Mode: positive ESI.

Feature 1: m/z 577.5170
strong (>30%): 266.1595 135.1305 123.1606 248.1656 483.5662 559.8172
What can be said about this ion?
The ion is C37H69O4+. A better scan would help confirm this. Retention time: 71.6 min.

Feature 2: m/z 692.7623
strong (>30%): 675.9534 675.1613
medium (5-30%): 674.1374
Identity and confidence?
Reads as inorganic or metal-containing ion. A better scan would help confirm this. (p = 0.76). Retention time: 71.3 min.

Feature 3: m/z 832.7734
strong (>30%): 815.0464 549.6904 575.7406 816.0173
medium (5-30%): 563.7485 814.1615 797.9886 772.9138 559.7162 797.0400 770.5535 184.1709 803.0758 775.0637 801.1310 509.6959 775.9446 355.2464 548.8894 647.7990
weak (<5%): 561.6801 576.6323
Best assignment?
Best ion formula, uncertain: C53H102NO5+. A better scan would help confirm this. Retention time: 71.7 min.

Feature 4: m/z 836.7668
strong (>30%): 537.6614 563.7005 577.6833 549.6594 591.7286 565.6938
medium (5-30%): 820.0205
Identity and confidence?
The ion is C52H102NO6+. A better scan would help confirm this. Retention time: 70.9 min.

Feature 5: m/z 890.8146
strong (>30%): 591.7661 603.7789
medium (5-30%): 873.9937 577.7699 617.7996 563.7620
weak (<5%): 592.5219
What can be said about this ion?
The ion is C56H108NO6+. A better scan would help confirm this. Retention time: 71.7 min.

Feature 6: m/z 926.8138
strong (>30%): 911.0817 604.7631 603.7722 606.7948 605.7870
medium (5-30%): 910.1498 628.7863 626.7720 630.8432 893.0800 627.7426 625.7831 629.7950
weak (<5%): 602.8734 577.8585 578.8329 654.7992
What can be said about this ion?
Best ion formula, uncertain: C59H108NO6+. Retention time: 71.5 min.

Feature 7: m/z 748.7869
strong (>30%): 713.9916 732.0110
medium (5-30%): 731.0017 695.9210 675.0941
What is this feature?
Best ion formula, uncertain: C50H102NO2+. A better scan would help confirm this. Much of the strong signal is not assigned to this ion. Retention time: 71.0 min.

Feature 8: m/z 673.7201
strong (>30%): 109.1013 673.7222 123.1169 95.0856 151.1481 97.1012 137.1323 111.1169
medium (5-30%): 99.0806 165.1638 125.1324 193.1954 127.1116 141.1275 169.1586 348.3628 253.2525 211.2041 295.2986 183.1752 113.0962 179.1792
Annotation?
Ranked ion formulas (unconfirmed): C47H93O+ (score 0.56, explains 97%). The first would be C47H92O as [M+H]+. If C47H93O+: assigned ions: 295.2986 C20H39O+, 253.2525 C17H33O+, 211.2041 C14H27O+, 193.1954 C14H25+, 183.1752 C12H23O+, 179.1792 C13H23+, 169.1586 C11H21O+, 165.1638 C12H21+, 151.1481 C11H19+, 141.1275 C9H17O+, 137.1323 C10H17+, 127.1116 C8H15O+, 125.1324 C9H17+, 123.1169 C9H15+, 113.0962 C7H13O+, 111.1169 C8H15+, 109.1013 C8H13+, 99.0806 C6H11O+, 97.1012 C7H13+, 95.0856 C7H11+. Retention time: 71.8 min.

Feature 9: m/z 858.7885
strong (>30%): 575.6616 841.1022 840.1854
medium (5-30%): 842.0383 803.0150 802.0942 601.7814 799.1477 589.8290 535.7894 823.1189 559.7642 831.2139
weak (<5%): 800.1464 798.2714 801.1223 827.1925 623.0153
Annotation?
Best ion formula, uncertain: C55H104NO5+. A better scan would help confirm this. Retention time: 71.7 min.

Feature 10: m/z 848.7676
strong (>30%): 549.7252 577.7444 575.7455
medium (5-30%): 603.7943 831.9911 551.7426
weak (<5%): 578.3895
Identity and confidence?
Best ion formula, uncertain: C53H102NO6+. A better scan would help confirm this. Retention time: 70.8 min.

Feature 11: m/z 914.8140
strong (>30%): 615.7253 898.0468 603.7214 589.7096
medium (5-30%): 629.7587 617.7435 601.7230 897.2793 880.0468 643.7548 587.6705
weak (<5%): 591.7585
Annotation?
Best ion formula, uncertain: C58H108NO6+. Retention time: 71.3 min.

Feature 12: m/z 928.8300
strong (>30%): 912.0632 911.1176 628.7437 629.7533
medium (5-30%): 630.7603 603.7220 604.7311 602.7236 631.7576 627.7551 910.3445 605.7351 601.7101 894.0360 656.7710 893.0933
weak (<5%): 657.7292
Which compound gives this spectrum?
Best ion formula, uncertain: C59H110NO6+. Retention time: 71.0 min.

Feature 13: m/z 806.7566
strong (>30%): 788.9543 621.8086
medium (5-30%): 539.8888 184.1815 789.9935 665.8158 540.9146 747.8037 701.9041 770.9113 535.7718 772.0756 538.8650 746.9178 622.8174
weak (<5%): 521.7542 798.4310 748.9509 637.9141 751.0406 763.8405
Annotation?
Best ion formula, uncertain: C51H100NO5+. A better scan would help confirm this. Retention time: 71.3 min.

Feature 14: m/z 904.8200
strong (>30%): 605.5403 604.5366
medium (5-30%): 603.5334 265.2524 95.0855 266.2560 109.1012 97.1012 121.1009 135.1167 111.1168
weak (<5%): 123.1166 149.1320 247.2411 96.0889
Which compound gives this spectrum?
Low-mass fragments fit 135.1167 C10H15+, 121.1009 C9H13+, 111.1168 C8H15+, 109.1012 C8H13+, 97.1012 C7H13+, 95.0855 C7H11+. Retention time: 71.4 min.

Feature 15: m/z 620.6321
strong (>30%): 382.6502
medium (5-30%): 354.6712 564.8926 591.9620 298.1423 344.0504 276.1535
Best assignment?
Best ion formula, uncertain: C41H82NO2+. A better scan would help confirm this. Retention time: 71.0 min.

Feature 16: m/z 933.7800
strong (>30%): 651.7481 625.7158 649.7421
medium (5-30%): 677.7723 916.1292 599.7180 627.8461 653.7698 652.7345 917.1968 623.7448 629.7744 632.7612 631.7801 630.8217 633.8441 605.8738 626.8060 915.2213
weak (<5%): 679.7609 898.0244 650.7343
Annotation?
Best ion formula, uncertain: C59H106NaO6+. Another ion of the same compound would help confirm this. Retention time: 71.8 min.

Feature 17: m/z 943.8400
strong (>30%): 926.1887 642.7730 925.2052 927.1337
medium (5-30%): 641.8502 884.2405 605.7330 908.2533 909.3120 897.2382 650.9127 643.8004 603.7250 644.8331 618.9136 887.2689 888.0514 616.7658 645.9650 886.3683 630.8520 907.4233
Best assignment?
Best ion formula, uncertain: C59H111N2O6+. Another ion of the same compound would help confirm this. Much of the strong signal is not assigned to this ion. Retention time: 71.5 min.

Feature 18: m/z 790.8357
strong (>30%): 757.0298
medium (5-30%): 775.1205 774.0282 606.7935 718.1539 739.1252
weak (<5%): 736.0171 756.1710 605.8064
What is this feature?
Best ion formula, uncertain: C53H108NO2+. A better scan would help confirm this. Much of the strong signal is not assigned to this ion. Retention time: 71.8 min.

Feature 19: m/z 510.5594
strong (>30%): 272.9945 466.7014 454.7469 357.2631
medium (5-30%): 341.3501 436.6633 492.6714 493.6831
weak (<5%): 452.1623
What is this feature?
The ion is C34H72NO+. A better scan would help confirm this. Retention time: 71.6 min.

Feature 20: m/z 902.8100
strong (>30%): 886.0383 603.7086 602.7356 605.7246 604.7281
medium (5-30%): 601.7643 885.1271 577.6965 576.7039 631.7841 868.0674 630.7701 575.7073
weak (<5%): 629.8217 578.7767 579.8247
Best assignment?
The ion is C57H108NO6+. A better scan would help confirm this. Retention time: 70.8 min.

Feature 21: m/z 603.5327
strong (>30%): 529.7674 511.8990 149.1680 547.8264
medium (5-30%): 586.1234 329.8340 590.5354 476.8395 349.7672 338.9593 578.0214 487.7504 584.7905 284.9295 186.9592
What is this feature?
Best ion formula, uncertain: C39H71O4+. A better scan would help confirm this. Retention time: 70.8 min.

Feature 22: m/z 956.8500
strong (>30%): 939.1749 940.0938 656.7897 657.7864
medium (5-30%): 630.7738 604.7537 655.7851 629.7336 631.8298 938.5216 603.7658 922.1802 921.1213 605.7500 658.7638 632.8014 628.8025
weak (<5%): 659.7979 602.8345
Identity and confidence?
Best ion formula, uncertain: C61H112NO6+. What was isolated is the M+2 isotope of that ion. Retention time: 71.7 min.

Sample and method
Species: Homo sapiens
Mass spectrometer: LTQ Orbitrap Velos
Preparation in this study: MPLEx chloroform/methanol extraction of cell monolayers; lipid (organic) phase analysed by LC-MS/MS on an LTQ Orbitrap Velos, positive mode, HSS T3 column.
Treatment: mock infection
Method: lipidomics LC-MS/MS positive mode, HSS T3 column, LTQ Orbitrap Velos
Material: primary human airway epithelial cells
Time: 12 h
Study: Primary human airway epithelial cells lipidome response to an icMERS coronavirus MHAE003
